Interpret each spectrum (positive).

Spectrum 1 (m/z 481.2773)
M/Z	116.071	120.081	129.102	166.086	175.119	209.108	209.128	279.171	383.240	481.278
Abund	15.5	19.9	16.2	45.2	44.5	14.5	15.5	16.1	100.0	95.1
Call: Low-mass fragments fit 116.071 C5H10NO2+. Formula: undetermined. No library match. Observed at 185 s.

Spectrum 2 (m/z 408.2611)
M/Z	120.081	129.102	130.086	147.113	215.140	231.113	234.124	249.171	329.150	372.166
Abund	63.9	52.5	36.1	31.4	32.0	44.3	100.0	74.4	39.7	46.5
ion	-	-	C6H12NO2+	C6H15N2O2+	C10H19N2O3+	C13H15N2O2+	C12H16N3O2+	C13H21N4O+	-	-
Call: Likely formula C20H33N5O4 ([M+H]+, ion C20H34N5O4+). A better scan would help confirm this. Observed at 172 s.

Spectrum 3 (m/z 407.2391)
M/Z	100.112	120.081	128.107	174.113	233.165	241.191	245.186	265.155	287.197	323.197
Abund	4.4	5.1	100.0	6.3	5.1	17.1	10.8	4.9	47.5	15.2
ion	C6H14N+	-	C7H14NO+	C8H16NO3+	-	C13H25N2O2+	C12H25N2O3+	-	C14H27N2O4+	C17H27N2O4+ (loss of CH8O4)
Call: Likely formula C18H34N2O8 ([M+H]+, ion C18H35N2O8+). Observed at 184 s.

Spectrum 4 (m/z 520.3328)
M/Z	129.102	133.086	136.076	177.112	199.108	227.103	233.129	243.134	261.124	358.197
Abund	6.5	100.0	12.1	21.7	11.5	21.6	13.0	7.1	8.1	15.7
ion	-	C6H13O3+	-	C8H17O4+	-	-	-	-	-	-
Call: Likely undecaethylene glycol, OCCOCCOCCOCCOCCOCCOCCOCCOCCOCCOCCO or a close isomer (C22H46O12, [M+NH4]+). Likely class: Organooxygen compounds. Observed at 164 s.
Possible structures for C22H46O12 [M+NH4]+ (probability): undecaethylene glycol, OCCOCCOCCOCCOCCOCCOCCOCCOCCOCCOCCO (0.38); other (0.62)

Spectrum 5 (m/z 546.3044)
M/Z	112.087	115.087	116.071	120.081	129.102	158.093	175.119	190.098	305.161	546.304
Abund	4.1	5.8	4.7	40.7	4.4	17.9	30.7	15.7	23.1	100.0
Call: Low-mass fragments fit 158.093 C6H12N3O2+, 116.071 C5H10NO2+, 115.087 C5H11N2O+, 112.087 C5H10N3+. Formula candidates: C26H40N7O6+ (score 0.11, explains 100%). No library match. Observed at 180 s.

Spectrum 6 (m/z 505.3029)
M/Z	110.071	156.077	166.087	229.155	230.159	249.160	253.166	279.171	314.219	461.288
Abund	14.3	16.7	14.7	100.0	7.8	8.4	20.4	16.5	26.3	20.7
ion	C5H8N3+	C6H10N3O2+	C9H12NO2+	C11H21N2O3+	-	C14H21N2O2+	C12H21N4O2+	C15H23N2O3+	-	C25H39N3O5+•
Call: Tentatively Neuromedin N (1-4), CCC(C)C(N)C(=O)N1CCCC1C(=O)NC(Cc1ccc(O)cc1)C(=O)NC(C(=O)O)C(C)CC or a related isomer (C26H40N4O6, [M+H]+). A better scan would help confirm this. Observed at 184 s.

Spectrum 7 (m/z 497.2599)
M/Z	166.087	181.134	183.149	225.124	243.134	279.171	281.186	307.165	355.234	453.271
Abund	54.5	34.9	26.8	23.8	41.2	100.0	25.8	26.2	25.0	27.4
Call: Mass differences fit CO2 to 453.271. Formula: undetermined. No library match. Observed at 168 s.

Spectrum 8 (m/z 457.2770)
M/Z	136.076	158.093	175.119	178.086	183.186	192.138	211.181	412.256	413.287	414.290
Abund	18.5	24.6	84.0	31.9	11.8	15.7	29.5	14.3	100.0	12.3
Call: Mass differences fit CO2 to 413.287, CH3NO to 412.256. Low-mass fragments fit 158.093 C6H12N3O2+, 136.076 C8H10NO+. Formula candidates: C20H37N6O6+ (score 0.29, explains 96%). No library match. Observed at 159 s.

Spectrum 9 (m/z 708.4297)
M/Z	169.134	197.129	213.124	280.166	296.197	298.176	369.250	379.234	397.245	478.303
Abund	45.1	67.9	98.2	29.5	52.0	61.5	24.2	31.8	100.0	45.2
ion	C9H17N2O+	C10H17N2O2+	C10H17N2O3+	C14H22N3O3+	C15H26N3O3+	C14H24N3O4+	-	-	-	-
Call: Likely CC(C)C(NC(=O)C(NC(=O)C1CCCN1C(=O)C(N)C(C)O)C(C)C)C(=O)NC(C(=O)N1CCCC1C(=O)N1CCCC1C(=O)O)C(C)C or a close isomer (C34H57N7O9, [M+H]+). Likely class: Polypeptides. Observed at 158 s.
Possible structures for C34H57N7O9 [M+H]+ (probability): CC(C)C(NC(=O)C(NC(=O)C1CCCN1C(=O)C(N)C(C)O)C(C)C)C(=O)NC(C(=O)N1CCCC1C(=O)N1CCCC1C(=O)O)C(C)C (0.80); other (0.20)

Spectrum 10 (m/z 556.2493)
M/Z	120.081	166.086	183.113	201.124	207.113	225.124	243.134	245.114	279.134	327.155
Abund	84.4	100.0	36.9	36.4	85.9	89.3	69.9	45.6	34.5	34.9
ion	-	C9H12NO2+	C9H15N2O2+	C9H17N2O3+	C11H15N2O2+	C11H17N2O3+	C11H19N2O4+	C10H17N2O5+	C14H19N2O4+	C15H23N2O6+
Call: Likely formula C25H37N3O11 ([M+H]+, ion C25H38N3O11+). Observed at 163 s.

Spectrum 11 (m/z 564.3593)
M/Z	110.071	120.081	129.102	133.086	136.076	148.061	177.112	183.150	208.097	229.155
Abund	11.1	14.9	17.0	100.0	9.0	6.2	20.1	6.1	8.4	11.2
ion	-	-	-	C6H13O3+ (piece *CCOCCOCCO)	-	-	C8H17O4+ (piece *CCOCCOCCOCCO)	-	C11H14NO3+	-
Call: Likely dodecaethylene glycol, OCCOCCOCCOCCOCCOCCOCCOCCOCCOCCOCCOCCO (C24H50O13, [M+NH4]+). Observed at 173 s.
Possible structures for C24H50O13 [M+NH4]+ (probability): dodecaethylene glycol, OCCOCCOCCOCCOCCOCCOCCOCCOCCOCCOCCOCCO (0.83); COC(COCCOCCOCCOCCOCCOCCOCCOCCOCCOCCO)OC (0.06); OCCOCCOCCOCCOCCOCCCCOCCOCCOCCOCCOCCOO (0.04); other (0.07)

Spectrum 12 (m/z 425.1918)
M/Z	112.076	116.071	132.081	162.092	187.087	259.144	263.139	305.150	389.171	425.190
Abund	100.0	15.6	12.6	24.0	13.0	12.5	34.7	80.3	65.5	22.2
ion	C6H10NO+	C5H10NO2+	C9H10N+	C10H12NO+	C11H11N2O+	C15H19N2O2+	C14H19N2O3+	C16H21N2O4+	C20H25N2O6+ (loss of 2 H2O)	C20H29N2O8+ (precursor)
Call: Likely formula C20H28N2O8 ([M+H]+, ion C20H29N2O8+). Likely class: Carboxylic acids and derivatives. A better scan would help confirm this. Observed at 162 s.

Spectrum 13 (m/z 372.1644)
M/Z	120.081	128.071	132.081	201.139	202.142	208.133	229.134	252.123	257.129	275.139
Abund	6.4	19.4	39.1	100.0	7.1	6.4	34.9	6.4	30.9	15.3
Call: Ion formula probably C17H26NO8+. A better scan would help confirm this. Some main peaks are unassigned, so the spectrum may be mixed. Observed at 170 s.

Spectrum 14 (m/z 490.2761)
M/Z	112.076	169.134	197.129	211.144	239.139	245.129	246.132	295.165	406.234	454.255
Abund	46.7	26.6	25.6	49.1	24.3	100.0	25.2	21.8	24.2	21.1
ion	C6H10NO+	C9H17N2O+	C10H17N2O2+	C11H19N2O2+	C12H19N2O3+	C14H17N2O2+	-	C15H23N2O4+	C21H32N3O5+ (loss of CH8O4)	C22H36N3O7+ (loss of 2 H2O)
Call: Ion formula probably C22H40N3O9+. A better scan would help confirm this. Observed at 170 s.

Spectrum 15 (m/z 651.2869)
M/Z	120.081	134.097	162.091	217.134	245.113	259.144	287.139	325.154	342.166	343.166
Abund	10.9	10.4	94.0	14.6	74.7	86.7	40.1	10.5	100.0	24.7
ion	-	C9H12N+	C10H12NO+	C13H17N2O+	C10H17N2O5+	C15H19N2O2+	C16H19N2O3+	C19H21N2O3+	C15H24N3O6+	C19H23N2O4+
Call: Ion formula probably C30H43N4O12+. Observed at 168 s.

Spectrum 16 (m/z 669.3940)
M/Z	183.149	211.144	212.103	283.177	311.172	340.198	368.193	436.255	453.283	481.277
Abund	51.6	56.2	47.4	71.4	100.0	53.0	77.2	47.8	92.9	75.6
ion	C10H19N2O+	C11H19N2O2+	C9H14N3O3+	C13H23N4O3+	-	C15H26N5O4+	-	-	-	C22H37N6O6+
Call: Likely formula C30H52N8O9 ([M+H]+, ion C30H53N8O9+). Likely class: Polypeptides. Observed at 161 s.

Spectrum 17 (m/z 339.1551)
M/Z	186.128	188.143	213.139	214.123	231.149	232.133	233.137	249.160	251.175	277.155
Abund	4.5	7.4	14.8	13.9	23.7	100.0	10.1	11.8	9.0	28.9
ion	C13H16N+	C13H18N+	C14H17N2+	C14H16NO+	C14H19N2O+	C14H18NO2+	-	C14H21N2O2+ (loss of C2H2O4)	C14H23N2O2+ (loss of C2O4)	C15H21N2O3+ (loss of CH2O3)
Call: Likely formula C16H22N2O6 ([M+H]+, ion C16H23N2O6+). A better scan would help confirm this. Observed at 167 s.

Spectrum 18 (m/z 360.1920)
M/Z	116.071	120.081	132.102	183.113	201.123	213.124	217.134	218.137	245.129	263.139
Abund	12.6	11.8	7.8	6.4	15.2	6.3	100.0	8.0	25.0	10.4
ion	C5H10NO2+	-	C6H14NO2+	C9H15N2O2+	C9H17N2O3+	C10H17N2O3+	C13H17N2O+	-	C14H17N2O2+	C14H19N2O3+ (loss of C5H7NO)
Call: Tentatively Pro-Phe-Pro, O=C(NC(Cc1ccccc1)C(=O)N1CCCC1C(=O)O)C1CCCN1 or a related isomer (C19H25N3O4, [M+H]+). Likely class: Polypeptides. Observed at 168 s.
Possible structures for C19H25N3O4 [M+H]+ (probability): Pro-Phe-Pro, O=C(NC(Cc1ccccc1)C(=O)N1CCCC1C(=O)O)C1CCCN1 (0.28); Phe-Pro-Pro, NC(Cc1ccccc1)C(=O)N1CCCC1C(=O)N1CCCC1C(=O)O (0.22); other (0.50)

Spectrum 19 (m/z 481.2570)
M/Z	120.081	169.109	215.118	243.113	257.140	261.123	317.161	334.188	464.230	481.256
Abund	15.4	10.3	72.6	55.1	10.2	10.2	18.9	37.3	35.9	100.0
ion	-	C7H13N4O+	C13H15N2O+	C14H15N2O2+	C14H17N4O+	C14H17N2O3+	C16H21N4O3+	C16H24N5O3+	C25H30N5O4+ (loss of NH3)	C25H33N6O4+ (precursor)
Call: Ion formula probably C25H33N6O4+. Observed at 169 s.

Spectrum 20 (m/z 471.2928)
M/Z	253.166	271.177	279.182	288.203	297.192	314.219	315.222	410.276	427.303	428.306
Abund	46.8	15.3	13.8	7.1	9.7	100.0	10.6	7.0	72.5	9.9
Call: Mass differences fit CO2 to 427.303. Formula: undetermined. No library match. Observed at 169 s.

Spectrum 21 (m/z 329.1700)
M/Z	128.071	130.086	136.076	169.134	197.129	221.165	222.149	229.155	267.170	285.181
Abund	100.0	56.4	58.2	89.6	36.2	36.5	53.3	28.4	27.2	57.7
ion	C6H10NO2+	C6H12NO2+	C8H10NO+	C9H17N2O+	C10H17N2O2+	C13H21N2O+	C13H20NO2+	C11H21N2O3+	C14H23N2O3+ (loss of CH2O3)	C14H25N2O4+ (loss of CO2)
Call: Likely formula C15H24N2O6 ([M+H]+, ion C15H25N2O6+). Observed at 167 s.

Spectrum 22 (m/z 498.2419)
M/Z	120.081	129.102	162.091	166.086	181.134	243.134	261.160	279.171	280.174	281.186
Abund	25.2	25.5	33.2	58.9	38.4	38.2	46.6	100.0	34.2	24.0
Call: Formula candidates: C27H36N3O4S+ (score 0.16, explains 96%). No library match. Observed at 167 s.

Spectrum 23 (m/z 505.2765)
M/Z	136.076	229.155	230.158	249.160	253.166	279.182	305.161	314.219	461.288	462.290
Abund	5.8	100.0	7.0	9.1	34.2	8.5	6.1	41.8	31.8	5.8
ion	C8H10NO+	C11H21N2O3+	-	C14H21N2O2+	C12H21N4O2+	C14H23N4O2+	C15H21N4O3+	C14H28N5O3+	C23H37N6O4+ (loss of CO2)	-
Call: Ion formula probably C24H37N6O6+. A better scan would help confirm this. Observed at 182 s.

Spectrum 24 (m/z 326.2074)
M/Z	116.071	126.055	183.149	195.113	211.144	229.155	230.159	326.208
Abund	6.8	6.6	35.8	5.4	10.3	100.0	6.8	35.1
ion	C5H10NO2+	C6H8NO2+	C10H19N2O+	C10H15N2O2+	C11H19N2O2+	C11H21N2O3+ (loss of C5H7NO)	-	C16H28N3O4+ (precursor)
Call: Tentatively Pro-Pro-Ile, CCC(C)C(NC(=O)C1CCCN1C(=O)C1CCCN1)C(=O)O or a related isomer (C16H27N3O4, [M+H]+). Likely class: Polypeptides. Observed at 168 s.
Possible structures for C16H27N3O4 [M+H]+ (probability): Pro-Ile-Pro, CCC(C)C(NC(=O)C1CCCN1)C(=O)N1CCCC1C(=O)O (0.20); Pro-Pro-Ile, CCC(C)C(NC(=O)C1CCCN1C(=O)C1CCCN1)C(=O)O (0.11); Pro-Leu-Pro, CC(C)CC(NC(=O)C1CCCN1)C(=O)N1CCCC1C(=O)O (0.08); Pro-Pro-Leu, CC(C)CC(NC(=O)C1CCCN1C(=O)C1CCCN1)C(=O)O (0.05); other (0.56)

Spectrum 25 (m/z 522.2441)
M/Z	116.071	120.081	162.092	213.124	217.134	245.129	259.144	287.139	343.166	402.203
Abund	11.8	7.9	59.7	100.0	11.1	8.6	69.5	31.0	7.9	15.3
ion	C5H10NO2+	-	C10H12NO+	C10H17N2O3+	C13H17N2O+	C14H17N2O2+	C15H19N2O2+	C16H19N2O3+	C19H23N2O4+	C21H28N3O5+
Call: Ion formula probably C25H36N3O9+. Observed at 178 s.

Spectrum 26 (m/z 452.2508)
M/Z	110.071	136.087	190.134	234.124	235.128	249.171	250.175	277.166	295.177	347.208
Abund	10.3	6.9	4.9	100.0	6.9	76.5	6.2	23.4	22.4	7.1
ion	C5H8N3+	C7H10N3+	C11H16N3+	C12H16N3O2+	-	C13H21N4O+	-	C14H21N4O2+	C14H23N4O3+	C18H27N4O3+
Call: Ion formula probably C21H34N5O6+. Observed at 172 s.

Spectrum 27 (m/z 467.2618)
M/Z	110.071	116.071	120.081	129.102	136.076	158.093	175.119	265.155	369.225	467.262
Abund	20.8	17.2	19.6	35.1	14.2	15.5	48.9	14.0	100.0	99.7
ion	C5H8N3+	C5H10NO2+	-	-	C8H10NO+	C6H12N3O2+	C6H15N4O2+	C14H21N2O3+	C16H29N6O4+ (loss of C5H6O2)	C21H35N6O6+ (precursor)
Call: Ion formula probably C21H35N6O6+. Observed at 163 s.

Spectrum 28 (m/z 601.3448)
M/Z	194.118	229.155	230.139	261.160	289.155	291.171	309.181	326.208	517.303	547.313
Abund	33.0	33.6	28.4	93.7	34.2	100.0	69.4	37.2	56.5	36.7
ion	C11H16NO2+	C11H21N2O3+	C11H20NO4+	C15H21N2O2+	C16H21N2O3+	C16H23N2O3+	C16H25N2O4+	C16H28N3O4+	-	C28H43N4O7+ (loss of 3 H2O)
Call: Likely formula C28H48N4O10 ([M+H]+, ion C28H49N4O10+). Observed at 171 s.

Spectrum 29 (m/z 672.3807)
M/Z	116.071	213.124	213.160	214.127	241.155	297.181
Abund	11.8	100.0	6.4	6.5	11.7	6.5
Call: Low-mass fragments fit 116.071 C5H10NO2+. Formula: undetermined. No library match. Observed at 170 s.

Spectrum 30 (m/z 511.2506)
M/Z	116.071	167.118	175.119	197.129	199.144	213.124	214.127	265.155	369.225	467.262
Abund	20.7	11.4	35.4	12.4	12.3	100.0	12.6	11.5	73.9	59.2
ion	C5H10NO2+	C9H15N2O+	C6H15N4O2+	C10H17N2O2+	C10H19N2O2+	C10H17N2O3+	-	C14H21N2O3+	-	C24H36N4NaO4+ (loss of CO2)
Call: Ion formula probably C25H36N4NaO6+. This ion alone may not settle the call. Observed at 163 s.

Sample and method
Organism: Variovorax sp. GV051
Acquired on: Q Exactive
Sample metadata: medium: R2A; method: C18 reverse phase, positive mode, Q Exactive; extract: methanol-water (1:1); material: culture supernatant; strain: Variovorax sp. GV051
Dataset: Populus trees 153 microbial isolates
Repository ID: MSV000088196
